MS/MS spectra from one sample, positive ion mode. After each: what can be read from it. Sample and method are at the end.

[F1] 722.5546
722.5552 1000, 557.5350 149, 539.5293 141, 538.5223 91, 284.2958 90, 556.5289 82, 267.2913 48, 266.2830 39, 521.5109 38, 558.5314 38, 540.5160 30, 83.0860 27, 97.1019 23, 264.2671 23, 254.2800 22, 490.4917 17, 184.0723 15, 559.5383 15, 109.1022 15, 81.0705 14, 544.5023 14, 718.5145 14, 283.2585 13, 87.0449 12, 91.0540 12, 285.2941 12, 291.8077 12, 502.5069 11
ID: Composition C40H77NNaO8+; not identified further. Another ion of the same compound would help confirm this. (p = 0.98). Eluted at 8.8 min.
Peaks:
- 722.5552: precursor
- 556.5289: C34H70NO4+
- 540.5160: C37H66NO+
- 284.2958: C18H38NO+
- 264.2671: C16H35NNa+
- 184.0723: C9H12O4+•
- 109.1022: C8H13+
- 97.1019: C7H13+
- 91.0540: C7H7+
- 87.0449: C4H7O2+
- 83.0860: C6H11+
- 81.0705: C6H9+

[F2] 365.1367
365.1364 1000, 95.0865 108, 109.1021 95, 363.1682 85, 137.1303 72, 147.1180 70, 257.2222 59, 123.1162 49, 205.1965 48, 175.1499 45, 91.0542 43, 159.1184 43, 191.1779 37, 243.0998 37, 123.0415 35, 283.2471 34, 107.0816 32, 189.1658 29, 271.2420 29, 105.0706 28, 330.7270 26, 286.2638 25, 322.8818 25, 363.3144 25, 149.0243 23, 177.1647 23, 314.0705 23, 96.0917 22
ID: Best ion formula, uncertain: C20H22NaO5+. Eluted at 8.9 min.

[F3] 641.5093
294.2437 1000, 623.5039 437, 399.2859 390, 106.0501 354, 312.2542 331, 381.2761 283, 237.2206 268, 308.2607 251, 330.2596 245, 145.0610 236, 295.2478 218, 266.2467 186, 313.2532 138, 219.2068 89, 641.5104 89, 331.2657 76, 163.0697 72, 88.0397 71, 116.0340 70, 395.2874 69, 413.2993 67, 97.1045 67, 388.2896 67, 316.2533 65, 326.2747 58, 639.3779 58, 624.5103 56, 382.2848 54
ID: Ion C36H69N2O7+, likely [M+H]+ of C36H68N2O7; structure open. (p = 0.96). Eluted at 9.0 min.
Structure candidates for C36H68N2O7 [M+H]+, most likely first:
- Topostin D (D640), CCCCCCCCCCCCCC(CC(=O)NCC(=O)NC(CO)C(=O)O)OC(=O)CCCCCCCCCCCC(C)C 0.14
- CC(C)CCCCCCCCCCCC(=O)OC(CCCCCCCCCCC(C)C)CC(=O)NCC(=O)NC(CO)C(=O)O 0.14
- NAGlySer 15:0/16:0, CCCCCCCCCCCCCCC(=O)OC(CCCCCCCC)CCCCCCC(=O)NCC(=O)NC(CO)C(=O)O 0.04
- other 0.68
Peaks:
- 641.5104: precursor
- 399.2859: C21H39N2O5+
- 381.2761: C21H37N2O4+
- 313.2532: C22H33O+
- 312.2542: C18H34NO3+
- 294.2437: C18H32NO2+
- 237.2206: C16H29O+
- 219.2068: C11H27N2O2+
- 145.0610: C5H9N2O3+
- 116.0340: C4H6NO3+
- 106.0501: C3H8NO3+
- 88.0397: C3H6NO2+

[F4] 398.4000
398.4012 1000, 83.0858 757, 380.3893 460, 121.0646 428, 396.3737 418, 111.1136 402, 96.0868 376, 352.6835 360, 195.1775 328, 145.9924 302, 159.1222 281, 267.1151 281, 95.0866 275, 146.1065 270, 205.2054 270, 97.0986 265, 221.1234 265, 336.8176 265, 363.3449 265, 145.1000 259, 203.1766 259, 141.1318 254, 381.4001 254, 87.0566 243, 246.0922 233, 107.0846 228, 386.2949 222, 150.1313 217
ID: Best ion formula, uncertain: C25H52NO2+. Some main peaks are unassigned, so the spectrum may be mixed. Eluted at 9.2 min.

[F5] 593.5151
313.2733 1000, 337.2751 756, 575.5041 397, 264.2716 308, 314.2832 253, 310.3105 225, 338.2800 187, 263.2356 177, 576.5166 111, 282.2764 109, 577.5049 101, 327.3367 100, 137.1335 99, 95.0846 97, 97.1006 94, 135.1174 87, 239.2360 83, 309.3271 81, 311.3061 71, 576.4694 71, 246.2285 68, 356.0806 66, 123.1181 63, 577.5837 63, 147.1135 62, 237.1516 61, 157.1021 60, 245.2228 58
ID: Ion C37H69O5+, likely [M+H]+ of C37H68O5; structure open. (p = 0.86). Eluted at 9.0 min.
Peaks:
- 575.5041: C37H67O4+ (loss of H2O)
- 337.2751: C21H37O3+
- 313.2733: C19H37O3+
- 157.1021: C12H13+
- 137.1335: C10H17+
- 135.1174: C10H15+
- 97.1006: C7H13+
- 95.0846: C7H11+

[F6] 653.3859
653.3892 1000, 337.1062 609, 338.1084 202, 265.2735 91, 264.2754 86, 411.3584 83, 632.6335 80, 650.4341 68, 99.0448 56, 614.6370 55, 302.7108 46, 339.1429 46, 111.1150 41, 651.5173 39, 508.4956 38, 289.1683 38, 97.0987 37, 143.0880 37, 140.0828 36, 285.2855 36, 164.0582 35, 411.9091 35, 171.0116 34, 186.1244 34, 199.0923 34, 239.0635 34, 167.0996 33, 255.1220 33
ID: Small ions: 99.0448 C5H7O2+. Eluted at 8.9 min.

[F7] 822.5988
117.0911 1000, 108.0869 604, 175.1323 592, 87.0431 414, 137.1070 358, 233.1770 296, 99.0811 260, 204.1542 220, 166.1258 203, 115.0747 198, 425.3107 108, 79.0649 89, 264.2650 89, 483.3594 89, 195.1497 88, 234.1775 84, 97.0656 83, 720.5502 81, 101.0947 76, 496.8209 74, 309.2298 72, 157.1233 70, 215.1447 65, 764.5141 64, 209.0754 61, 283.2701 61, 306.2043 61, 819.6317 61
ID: Small ions: 137.1070 C8H13N2+, 117.0911 C6H13O2+, 99.0811 C6H11O+. Eluted at 8.9 min.

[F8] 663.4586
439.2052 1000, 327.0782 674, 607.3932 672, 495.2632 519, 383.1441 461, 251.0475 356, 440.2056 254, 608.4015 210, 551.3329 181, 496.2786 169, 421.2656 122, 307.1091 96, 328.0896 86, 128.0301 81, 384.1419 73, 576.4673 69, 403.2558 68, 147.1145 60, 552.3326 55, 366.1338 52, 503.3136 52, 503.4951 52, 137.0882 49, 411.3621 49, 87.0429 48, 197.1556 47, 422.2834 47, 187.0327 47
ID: Likely Tris(2,4-di-tert-butylphenyl)phosphate, CC(C)(C)c1ccc(OP(=O)(Oc2ccc(C(C)(C)C)cc2C(C)(C)C)Oc2ccc(C(C)(C)C)cc2C(C)(C)C)c(C(C)(C)C)c1 (C42H63O4P, [M+H]+). (p = 0.79). Eluted at 9.1 min.
Structure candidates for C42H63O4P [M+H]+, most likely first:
- Tris(2,4-di-tert-butylphenyl)phosphate, CC(C)(C)c1ccc(OP(=O)(Oc2ccc(C(C)(C)C)cc2C(C)(C)C)Oc2ccc(C(C)(C)C)cc2C(C)(C)C)c(C(C)(C)C)c1 0.79
- other 0.21
Peaks:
- 608.4015: C38H57O4P+•
- 607.3932: C38H56O4P+ (loss of C4H8)
- 439.2052: C26H32O4P+
- 411.3621: C29H47O+
- 327.0782: C18H16O4P+
- 307.1091: C16H20O4P+
- 251.0475: C12H12O4P+

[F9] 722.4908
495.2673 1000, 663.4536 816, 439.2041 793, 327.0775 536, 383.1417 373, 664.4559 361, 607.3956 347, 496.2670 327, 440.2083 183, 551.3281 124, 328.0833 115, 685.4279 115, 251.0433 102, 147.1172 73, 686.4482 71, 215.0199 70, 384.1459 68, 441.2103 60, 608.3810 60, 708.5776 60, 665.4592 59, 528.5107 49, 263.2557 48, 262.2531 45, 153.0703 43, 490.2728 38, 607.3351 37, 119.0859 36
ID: Best ion formula, uncertain: C44H69NO5P+. (p = 0.58). Eluted at 9.2 min.
Peaks:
- 663.4536: C42H64O4P+ (loss of C2H5NO)
- 551.3281: C34H48O4P+
- 495.2673: C30H40O4P+
- 439.2041: C26H32O4P+
- 383.1417: C22H24O4P+
- 327.0775: C18H16O4P+
- 262.2531: C18H32N+
- 153.0703: C12H9+
- 147.1172: C11H15+

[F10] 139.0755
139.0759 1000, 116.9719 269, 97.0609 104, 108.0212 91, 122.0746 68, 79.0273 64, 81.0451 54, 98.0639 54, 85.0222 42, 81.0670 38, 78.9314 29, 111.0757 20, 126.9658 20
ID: Ion C8H11O2+, likely [M+H]+ of C8H10O2; structure open. Eluted at 8.8 min.

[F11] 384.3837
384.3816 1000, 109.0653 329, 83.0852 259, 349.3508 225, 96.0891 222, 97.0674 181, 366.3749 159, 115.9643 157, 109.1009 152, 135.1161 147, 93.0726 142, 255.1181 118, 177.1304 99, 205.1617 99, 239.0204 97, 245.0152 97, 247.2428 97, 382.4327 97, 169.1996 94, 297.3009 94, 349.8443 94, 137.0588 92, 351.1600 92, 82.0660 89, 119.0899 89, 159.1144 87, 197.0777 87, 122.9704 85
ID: Small ions: 109.1009 C8H13+, 109.0653 C7H9O+, 83.0852 C6H11+. Eluted at 8.8 min.

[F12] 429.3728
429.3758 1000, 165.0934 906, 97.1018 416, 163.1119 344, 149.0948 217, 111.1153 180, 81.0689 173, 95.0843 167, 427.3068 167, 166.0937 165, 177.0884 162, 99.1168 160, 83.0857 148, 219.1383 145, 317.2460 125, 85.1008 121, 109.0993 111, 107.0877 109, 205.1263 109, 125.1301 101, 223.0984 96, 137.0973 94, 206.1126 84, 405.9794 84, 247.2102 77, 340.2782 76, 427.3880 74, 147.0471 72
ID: Small ions: 163.1119 C11H15O+, 99.1168 C7H15+, 97.1018 C7H13+, 85.1008 C6H13+, 83.0857 C6H11+. Eluted at 9.0 min.

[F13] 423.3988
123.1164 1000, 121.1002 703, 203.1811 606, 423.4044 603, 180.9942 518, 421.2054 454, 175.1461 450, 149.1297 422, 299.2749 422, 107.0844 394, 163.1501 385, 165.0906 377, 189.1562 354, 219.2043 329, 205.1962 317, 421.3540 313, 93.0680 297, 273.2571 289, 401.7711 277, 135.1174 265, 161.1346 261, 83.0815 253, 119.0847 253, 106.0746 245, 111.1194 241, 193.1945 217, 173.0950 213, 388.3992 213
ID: Small ions: 135.1174 C10H15+, 123.1164 C9H15+. Eluted at 8.9 min.

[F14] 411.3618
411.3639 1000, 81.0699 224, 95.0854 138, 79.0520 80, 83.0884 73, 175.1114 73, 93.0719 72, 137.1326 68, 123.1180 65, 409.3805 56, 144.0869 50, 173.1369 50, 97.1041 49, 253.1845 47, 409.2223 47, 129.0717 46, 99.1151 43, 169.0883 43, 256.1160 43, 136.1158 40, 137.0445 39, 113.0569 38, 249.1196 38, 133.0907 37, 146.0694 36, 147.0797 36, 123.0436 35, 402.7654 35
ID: Best ion formula, uncertain: C29H47O+. A better scan would help confirm this. Eluted at 9.1 min.

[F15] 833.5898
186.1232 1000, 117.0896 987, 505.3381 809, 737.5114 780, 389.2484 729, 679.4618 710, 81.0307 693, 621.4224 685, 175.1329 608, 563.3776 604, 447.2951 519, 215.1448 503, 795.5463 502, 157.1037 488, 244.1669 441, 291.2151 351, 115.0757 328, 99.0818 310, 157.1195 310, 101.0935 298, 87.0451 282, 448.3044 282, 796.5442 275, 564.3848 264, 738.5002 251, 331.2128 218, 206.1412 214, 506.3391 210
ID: Small ions: 115.0757 C6H11O2+. Eluted at 8.9 min.

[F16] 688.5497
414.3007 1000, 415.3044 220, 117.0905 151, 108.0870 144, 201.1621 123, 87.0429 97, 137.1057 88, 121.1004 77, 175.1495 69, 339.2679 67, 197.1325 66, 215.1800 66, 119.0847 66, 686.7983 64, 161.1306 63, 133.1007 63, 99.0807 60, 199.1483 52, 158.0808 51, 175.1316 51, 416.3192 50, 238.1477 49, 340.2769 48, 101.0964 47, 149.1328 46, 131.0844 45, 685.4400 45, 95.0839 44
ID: Small ions: 133.1007 C10H13+, 99.0807 C6H11O+. Eluted at 9.0 min.

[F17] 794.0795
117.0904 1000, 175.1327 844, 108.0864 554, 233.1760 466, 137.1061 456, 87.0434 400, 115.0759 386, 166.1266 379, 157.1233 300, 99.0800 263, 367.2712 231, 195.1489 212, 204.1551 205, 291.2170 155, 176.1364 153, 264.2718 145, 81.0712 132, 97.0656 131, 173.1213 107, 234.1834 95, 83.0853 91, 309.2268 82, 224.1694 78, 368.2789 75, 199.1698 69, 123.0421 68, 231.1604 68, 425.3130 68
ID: Small ions: 115.0759 C6H11O2+, 83.0853 C6H11+. Eluted at 8.7 min.

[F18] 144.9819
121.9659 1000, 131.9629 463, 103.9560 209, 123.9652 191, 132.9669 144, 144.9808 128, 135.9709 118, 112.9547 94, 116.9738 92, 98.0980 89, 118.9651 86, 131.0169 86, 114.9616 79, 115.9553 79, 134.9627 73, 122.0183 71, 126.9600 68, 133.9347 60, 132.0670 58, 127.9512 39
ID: Reads as inorganic or metal-containing ion. (p = 0.80). Eluted at 8.8 min.

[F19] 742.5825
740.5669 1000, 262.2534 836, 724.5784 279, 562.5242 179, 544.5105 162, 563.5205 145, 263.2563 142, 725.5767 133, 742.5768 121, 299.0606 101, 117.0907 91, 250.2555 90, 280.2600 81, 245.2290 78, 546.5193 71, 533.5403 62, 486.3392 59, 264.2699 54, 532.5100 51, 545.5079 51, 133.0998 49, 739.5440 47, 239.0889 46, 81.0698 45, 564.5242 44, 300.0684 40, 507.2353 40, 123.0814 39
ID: Composition C42H80NO9+; not identified further. A better scan would help confirm this. Eluted at 8.9 min.

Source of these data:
Sample origin: Homo sapiens
Instrument: maXis
Extract: 90% EtOH
Clinical group: vaginal birth
Treatment: antibiotic use within <6 months
Material: stool
Study: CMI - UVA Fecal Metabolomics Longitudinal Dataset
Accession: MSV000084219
